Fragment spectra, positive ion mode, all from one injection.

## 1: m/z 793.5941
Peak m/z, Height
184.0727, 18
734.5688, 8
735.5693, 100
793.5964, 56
A weak lead: PC O-38:6, C46H82NO7P, [M+H]+. The selected precursor is its M+1 isotope peak. Retention 6.5 min.

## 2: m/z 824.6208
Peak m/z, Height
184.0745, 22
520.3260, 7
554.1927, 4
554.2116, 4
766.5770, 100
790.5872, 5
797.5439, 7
Ion formula probably C47H87NO8P+. Retention 6.5 min.
Peak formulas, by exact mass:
m/z 766.5770 C44H81NO7P+ (C3H6O lost)

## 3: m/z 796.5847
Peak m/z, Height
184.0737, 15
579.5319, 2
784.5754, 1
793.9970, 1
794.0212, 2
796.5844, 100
Ion formula probably C45H83NO8P+. Likely class: Glycerophospholipids. Retention 6.5 min.
Peak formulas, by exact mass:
m/z 796.5844 precursor
m/z 184.0737 C5H15NO4P+

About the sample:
Species: Homo sapiens
Clinical group: retinal detachment
Material: vitreous body
Method: positive mode
Project: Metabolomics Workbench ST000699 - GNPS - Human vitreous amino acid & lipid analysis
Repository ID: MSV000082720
